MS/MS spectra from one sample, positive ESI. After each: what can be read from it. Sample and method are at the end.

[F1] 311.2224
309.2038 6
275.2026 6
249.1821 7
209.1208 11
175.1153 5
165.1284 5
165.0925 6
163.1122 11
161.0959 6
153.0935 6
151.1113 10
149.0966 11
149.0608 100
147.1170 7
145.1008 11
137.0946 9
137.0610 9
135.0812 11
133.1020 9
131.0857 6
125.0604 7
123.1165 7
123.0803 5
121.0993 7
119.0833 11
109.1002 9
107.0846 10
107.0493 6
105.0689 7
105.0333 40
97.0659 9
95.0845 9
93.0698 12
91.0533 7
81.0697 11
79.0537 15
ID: Tentative composition C18H31O4+. Estimated probability 0.80. RT 316 s.
Assigned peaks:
79.0537: C6H7+
81.0697: C6H9+
91.0533: C7H7+
93.0698: C7H9+
95.0845: C7H11+
97.0659: C6H9O+
105.0333: C7H5O+
105.0689: C8H9+
107.0493: C7H7O+
107.0846: C8H11+
109.1002: C8H13+
123.0803: C8H11O+ loss of C10H20O3
123.1165: C9H15+ loss of C9H16O4
125.0604: C7H9O2+ loss of C11H22O2
131.0857: C10H11+ loss of C8H20O4
133.1020: C10H13+ loss of C8H18O4
135.0812: C9H11O+ loss of C9H20O3
137.0610: C8H9O2+ loss of C10H22O2
137.0946: C9H13O+ loss of C9H18O3
145.1008: C11H13+ loss of C7H18O4
147.1170: C11H15+ loss of C7H16O4
149.0608: C9H9O2+ loss of C9H22O2
149.0966: C10H13O+ loss of C8H18O3
151.1113: C10H15O+ loss of C8H16O3
161.0959: C11H13O+ loss of C7H18O3
163.1122: C11H15O+ loss of C7H16O3
165.0925: C10H13O2+ loss of C8H18O2
165.1284: C11H17O+ loss of C7H14O3
275.2026: C18H27O2+ loss of 2 H2O

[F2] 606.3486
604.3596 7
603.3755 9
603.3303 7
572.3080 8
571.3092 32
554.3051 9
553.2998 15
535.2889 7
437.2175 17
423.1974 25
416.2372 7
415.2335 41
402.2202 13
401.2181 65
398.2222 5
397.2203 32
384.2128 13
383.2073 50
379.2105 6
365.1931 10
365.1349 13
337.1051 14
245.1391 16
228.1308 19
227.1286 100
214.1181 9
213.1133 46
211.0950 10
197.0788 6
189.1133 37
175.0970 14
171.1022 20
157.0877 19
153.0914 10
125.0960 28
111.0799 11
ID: Tentative composition C29H52NO12+. RT 339 s.
Assigned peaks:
111.0799: C7H11O+
125.0960: C8H13O+
153.0914: C9H13O2+
157.0877: C8H13O3+
171.1022: C9H15O3+
175.0970: C8H15O4+
189.1133: C9H17O4+
197.0788: C10H13O4+
211.0950: C11H15O4+
213.1133: C11H17O4+
227.1286: C12H19O4+
245.1391: C12H21O5+
383.2073: C20H31O7+
397.2203: C21H33O7+
401.2181: C20H33O8+
415.2335: C21H35O8+ loss of C8H17NO4
535.2889: C29H43O9+ loss of H9NO3
553.2998: C29H45O10+ loss of 2 H2O + NH3
571.3092: C29H47O11+ loss of H2O + NH3
572.3080: C28H46NO11+ loss of CH6O

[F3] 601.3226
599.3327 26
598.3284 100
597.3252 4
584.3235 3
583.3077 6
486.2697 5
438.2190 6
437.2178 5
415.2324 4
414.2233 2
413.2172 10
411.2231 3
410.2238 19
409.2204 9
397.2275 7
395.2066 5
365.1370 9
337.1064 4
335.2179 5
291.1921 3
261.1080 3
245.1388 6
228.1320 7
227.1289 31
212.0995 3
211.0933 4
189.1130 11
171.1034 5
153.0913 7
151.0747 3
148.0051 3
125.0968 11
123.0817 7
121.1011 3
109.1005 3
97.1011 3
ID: The ion is C30H49O12+. A better scan would help confirm this. Much of the strong signal is not assigned to this ion. RT 343 s.

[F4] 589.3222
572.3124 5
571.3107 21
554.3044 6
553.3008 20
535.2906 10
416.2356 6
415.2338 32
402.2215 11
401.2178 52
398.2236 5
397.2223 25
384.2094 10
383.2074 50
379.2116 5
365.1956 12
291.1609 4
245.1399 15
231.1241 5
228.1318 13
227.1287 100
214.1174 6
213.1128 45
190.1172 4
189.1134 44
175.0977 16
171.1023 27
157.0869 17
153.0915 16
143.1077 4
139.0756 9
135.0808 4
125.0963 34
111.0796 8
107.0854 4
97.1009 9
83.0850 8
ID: Tentative composition C29H49O12+. RT 338 s.
Assigned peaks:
83.0850: C6H11+
97.1009: C7H13+
107.0854: C8H11+
111.0796: C7H11O+
125.0963: C8H13O+
135.0808: C9H11O+
139.0756: C8H11O2+
143.1077: C8H15O2+
153.0915: C9H13O2+
157.0869: C8H13O3+
171.1023: C9H15O3+
175.0977: C8H15O4+
189.1134: C9H17O4+
213.1128: C11H17O4+
227.1287: C12H19O4+
231.1241: C11H19O5+
245.1399: C12H21O5+
365.1956: C20H29O6+
379.2116: C21H31O6+
383.2074: C20H31O7+
397.2223: C21H33O7+ loss of C8H16O5
401.2178: C20H33O8+ loss of C9H16O4
415.2338: C21H35O8+ loss of C8H14O4
535.2906: C29H43O9+ loss of 3 H2O
553.3008: C29H45O10+ loss of 2 H2O
571.3107: C29H47O11+ loss of H2O

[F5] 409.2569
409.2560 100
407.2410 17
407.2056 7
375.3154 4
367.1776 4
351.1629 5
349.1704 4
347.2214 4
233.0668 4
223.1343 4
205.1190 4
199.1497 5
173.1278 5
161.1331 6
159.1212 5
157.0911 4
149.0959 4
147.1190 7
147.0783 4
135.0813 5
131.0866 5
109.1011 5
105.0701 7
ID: Tentative composition C23H37O6+. A better scan would help confirm this. RT 329 s.

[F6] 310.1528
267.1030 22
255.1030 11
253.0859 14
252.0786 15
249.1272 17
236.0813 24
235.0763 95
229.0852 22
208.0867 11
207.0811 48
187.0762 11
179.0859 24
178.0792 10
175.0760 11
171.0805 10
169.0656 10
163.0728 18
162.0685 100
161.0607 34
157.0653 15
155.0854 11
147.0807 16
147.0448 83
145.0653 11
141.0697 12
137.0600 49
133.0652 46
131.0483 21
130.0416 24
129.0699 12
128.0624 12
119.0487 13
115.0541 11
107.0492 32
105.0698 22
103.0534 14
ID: Reads as calcium adduct ion (CaC12H30O4S+). Estimated probability 0.56. RT 322 s.

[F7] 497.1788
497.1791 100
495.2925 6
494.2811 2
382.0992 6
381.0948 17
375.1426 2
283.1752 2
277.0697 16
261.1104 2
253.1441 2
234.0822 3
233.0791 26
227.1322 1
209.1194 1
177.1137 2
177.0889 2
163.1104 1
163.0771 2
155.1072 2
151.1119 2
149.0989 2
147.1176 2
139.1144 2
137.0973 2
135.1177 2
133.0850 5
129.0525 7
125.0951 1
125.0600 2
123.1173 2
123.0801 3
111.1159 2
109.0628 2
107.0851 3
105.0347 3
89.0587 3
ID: Likely formula C25H30O9 ([M+Na]+, ion C25H30NaO9+). Class: Benzene and substituted derivatives. Estimated probability 0.83. RT 342 s.
Assigned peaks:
89.0587: C4H9O2+
105.0347: C7H5O+
109.0628: C5H10NaO+
111.1159: C8H15+
123.1173: C9H15+
125.0600: C7H9O2+
129.0525: C4H10NaO3+
133.0850: C6H13O3+
135.1177: C10H15+
137.0973: C9H13O+
147.1176: C11H15+
151.1119: C10H15O+
155.1072: C9H15O2+
163.0771: C10H11O2+
177.0889: C9H14NaO2+
177.1137: C8H17O4+
209.1194: C12H17O3+
381.0948: C19H18NaO7+ loss of C6H12O2
497.1791: C25H30NaO9+ (precursor)

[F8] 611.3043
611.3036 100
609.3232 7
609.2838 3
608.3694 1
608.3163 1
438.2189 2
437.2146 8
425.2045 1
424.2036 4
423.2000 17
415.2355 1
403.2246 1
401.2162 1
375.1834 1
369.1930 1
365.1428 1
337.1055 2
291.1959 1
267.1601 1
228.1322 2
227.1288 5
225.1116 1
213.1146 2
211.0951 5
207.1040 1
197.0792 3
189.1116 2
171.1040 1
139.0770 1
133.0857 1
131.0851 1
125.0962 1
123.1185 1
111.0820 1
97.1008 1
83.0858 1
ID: Tentative composition C29H48NaO12+. RT 339 s.
Assigned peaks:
83.0858: C6H11+
97.1008: C7H13+
123.1185: C9H15+
125.0962: C8H13O+
133.0857: C6H13O3+
139.0770: C8H11O2+
189.1116: C9H17O4+
207.1040: C12H15O3+
213.1146: C11H17O4+
227.1288: C12H19O4+
611.3036: C29H48NaO12+ (precursor)

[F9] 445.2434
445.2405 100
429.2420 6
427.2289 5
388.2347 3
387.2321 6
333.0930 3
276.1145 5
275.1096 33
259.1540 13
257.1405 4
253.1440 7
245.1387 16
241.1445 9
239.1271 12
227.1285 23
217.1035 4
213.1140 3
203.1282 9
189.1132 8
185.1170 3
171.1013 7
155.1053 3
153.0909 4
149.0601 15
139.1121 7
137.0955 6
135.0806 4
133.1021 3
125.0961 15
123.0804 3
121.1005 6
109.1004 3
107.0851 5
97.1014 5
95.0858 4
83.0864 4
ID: Tentative composition C20H38NaO9+. This ion alone may not settle the call. Estimated probability 0.61. RT 303 s.
Assigned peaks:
83.0864: C6H11+
95.0858: C7H11+
97.1014: C7H13+
123.0804: C8H11O+
125.0961: C8H13O+
133.1021: C10H13+
135.0806: C9H11O+
139.1121: C9H15O+
149.0601: C9H9O2+
153.0909: C9H13O2+
189.1132: C9H17O4+
203.1282: C10H19O4+
213.1140: C11H17O4+
227.1285: C12H19O4+
241.1445: C13H21O4+
253.1440: C12H22NaO4+ loss of C8H16O5
257.1405: C13H21O5+ loss of C7H17NaO4
387.2321: C18H36NaO7+ loss of C2H2O2
427.2289: C20H36NaO8+ loss of H2O
445.2405: C20H38NaO9+ (precursor)

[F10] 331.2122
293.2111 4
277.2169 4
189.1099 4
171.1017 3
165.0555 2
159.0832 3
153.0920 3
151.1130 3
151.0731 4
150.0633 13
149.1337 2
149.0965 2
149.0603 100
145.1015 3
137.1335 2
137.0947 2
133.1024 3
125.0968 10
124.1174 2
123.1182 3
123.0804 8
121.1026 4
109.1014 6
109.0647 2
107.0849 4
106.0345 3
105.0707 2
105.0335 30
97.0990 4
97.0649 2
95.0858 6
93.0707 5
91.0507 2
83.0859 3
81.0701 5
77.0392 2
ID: Tentative composition C13H27N6O4+. The call may need more than this one scan. Estimated probability 0.63. RT 319 s.
Assigned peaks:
81.0701: C6H9+
93.0707: C7H9+
95.0858: C7H11+
105.0335: C7H5O+
109.1014: C8H13+
121.1026: C9H13+
123.0804: C8H11O+
125.0968: C8H13O+
149.0603: C9H9O2+ loss of C4H18N6O2

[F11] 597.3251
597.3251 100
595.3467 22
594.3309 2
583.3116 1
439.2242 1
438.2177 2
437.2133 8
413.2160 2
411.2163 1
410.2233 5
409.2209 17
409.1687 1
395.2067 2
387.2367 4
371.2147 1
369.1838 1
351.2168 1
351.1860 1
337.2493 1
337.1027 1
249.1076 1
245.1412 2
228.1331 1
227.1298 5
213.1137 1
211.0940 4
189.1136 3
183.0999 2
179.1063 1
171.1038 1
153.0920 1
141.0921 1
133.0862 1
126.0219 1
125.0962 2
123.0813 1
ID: The ion is C29H50NaO11+. Class: Glycerolipids. Estimated probability 0.98. RT 344 s.
Assigned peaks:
123.0813: C8H11O+
125.0962: C8H13O+
133.0862: C6H13O3+
141.0921: C8H13O2+
153.0920: C9H13O2+
189.1136: C9H17O4+
211.0940: C9H16NaO4+
213.1137: C11H17O4+
227.1298: C12H19O4+
245.1412: C12H21O5+
249.1076: C12H18NaO4+
337.2493: C22H34NaO+
437.2133: C21H34NaO8+ loss of C8H16O3
583.3116: C28H48NaO11+ loss of CH2
597.3251: C29H50NaO11+ (precursor)

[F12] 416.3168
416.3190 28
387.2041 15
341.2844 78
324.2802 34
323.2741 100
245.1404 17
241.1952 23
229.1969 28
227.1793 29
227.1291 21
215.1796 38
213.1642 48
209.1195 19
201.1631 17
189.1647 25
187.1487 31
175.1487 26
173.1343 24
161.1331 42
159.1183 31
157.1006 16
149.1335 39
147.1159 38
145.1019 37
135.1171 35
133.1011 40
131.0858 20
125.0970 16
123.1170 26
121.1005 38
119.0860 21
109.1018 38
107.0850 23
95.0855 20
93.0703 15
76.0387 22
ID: Likely Glycolithocholic acid, CC(CCC(=O)NCC(=O)O)C1CCC2C3CCC4CC(O)CCC4(C)C3CCC12C or a close isomer (C26H43NO4, [M+H-H2O]+). Class: Steroids and steroid derivatives. Estimated probability 0.88. RT 309 s.
Assigned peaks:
76.0387: C2H6NO2+
93.0703: C7H9+
95.0855: C7H11+
107.0850: C8H11+
109.1018: C8H13+
119.0860: C9H11+
121.1005: C9H13+
123.1170: C9H15+
125.0970: C8H13O+
131.0858: C10H11+
133.1011: C10H13+
135.1171: C10H15+
145.1019: C11H13+
147.1159: C11H15+
149.1335: C11H17+
157.1006: C12H13+
159.1183: C12H15+
161.1331: C12H17+
173.1343: C13H17+
175.1487: C13H19+
187.1487: C14H19+
189.1647: C14H21+
201.1631: C15H21+
213.1642: C16H21+
215.1796: C16H23+
227.1793: C17H23+ loss of C9H19NO3
229.1969: C17H25+ loss of C9H17NO3
241.1952: C18H25+ loss of C8H17NO3
323.2741: C24H35+ loss of C2H7NO3
341.2844: C24H37O+ loss of C2H5NO2
416.3190: C26H42NO3+ (precursor)
Possible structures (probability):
Glycolithocholic acid, CC(CCC(=O)NCC(=O)O)C1CCC2C3CCC4CC(O)CCC4(C)C3CCC12C as [M+H-H2O]+, p=30%
CC(CCC(=O)NCC(=O)O)C1CCC2C3CCC4CC=CCC4(C)C3CCC12C as [M+H]+ (in silico), p=3%
other, p=67%

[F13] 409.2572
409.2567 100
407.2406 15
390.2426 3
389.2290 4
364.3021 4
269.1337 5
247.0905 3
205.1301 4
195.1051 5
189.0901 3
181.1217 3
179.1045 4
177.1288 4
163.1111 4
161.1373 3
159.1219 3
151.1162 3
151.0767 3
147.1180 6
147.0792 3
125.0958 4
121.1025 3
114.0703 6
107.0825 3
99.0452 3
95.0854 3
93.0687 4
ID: Tentative composition C23H37O6+. A better scan would help confirm this. RT 323 s.

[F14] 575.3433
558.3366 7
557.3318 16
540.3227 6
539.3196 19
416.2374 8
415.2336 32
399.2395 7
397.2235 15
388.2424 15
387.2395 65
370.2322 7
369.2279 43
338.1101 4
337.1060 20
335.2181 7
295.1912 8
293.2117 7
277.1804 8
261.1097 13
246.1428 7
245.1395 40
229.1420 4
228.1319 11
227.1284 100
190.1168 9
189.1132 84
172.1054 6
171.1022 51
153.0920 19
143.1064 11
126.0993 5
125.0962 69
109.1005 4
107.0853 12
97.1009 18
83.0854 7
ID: Tentative composition C29H51O11+. RT 344 s.
Assigned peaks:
83.0854: C6H11+
97.1009: C7H13+
107.0853: C8H11+
109.1005: C8H13+
125.0962: C8H13O+
143.1064: C8H15O2+
153.0920: C9H13O2+
171.1022: C9H15O3+
189.1132: C9H17O4+
227.1284: C12H19O4+
229.1420: C12H21O4+
245.1395: C12H21O5+
261.1097: C15H17O4+
277.1804: C17H25O3+
293.2117: C18H29O3+
295.1912: C17H27O4+
335.2181: C20H31O4+
369.2279: C20H33O6+
387.2395: C20H35O7+ loss of C9H16O4
397.2235: C21H33O7+ loss of C8H18O4
399.2395: C21H35O7+ loss of C8H16O4
415.2336: C21H35O8+ loss of C8H16O3
539.3196: C29H47O9+ loss of 2 H2O
557.3318: C29H49O10+ loss of H2O

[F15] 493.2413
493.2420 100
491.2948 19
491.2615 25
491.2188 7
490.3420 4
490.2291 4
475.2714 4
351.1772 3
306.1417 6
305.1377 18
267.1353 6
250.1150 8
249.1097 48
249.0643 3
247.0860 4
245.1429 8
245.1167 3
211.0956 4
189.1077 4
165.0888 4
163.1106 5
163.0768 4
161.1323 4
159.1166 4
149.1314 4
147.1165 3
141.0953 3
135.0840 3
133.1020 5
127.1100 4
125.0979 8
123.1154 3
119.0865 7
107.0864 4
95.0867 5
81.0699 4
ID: Likely formula C24H38O9 ([M+Na]+, ion C24H38NaO9+). A better scan would help confirm this. Estimated probability 0.79. RT 315 s.
Assigned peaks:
81.0699: C6H9+
95.0867: C7H11+
107.0864: C8H11+
119.0865: C9H11+
125.0979: C8H13O+
127.1100: C8H15O+
133.1020: C10H13+
159.1166: C12H15+
161.1323: C12H17+
163.0768: C10H11O2+
165.0888: C8H14NaO2+
493.2420: C24H38NaO9+ (precursor)

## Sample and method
Organism or sample type: Homo sapiens
Acquired on: maXis
Preparation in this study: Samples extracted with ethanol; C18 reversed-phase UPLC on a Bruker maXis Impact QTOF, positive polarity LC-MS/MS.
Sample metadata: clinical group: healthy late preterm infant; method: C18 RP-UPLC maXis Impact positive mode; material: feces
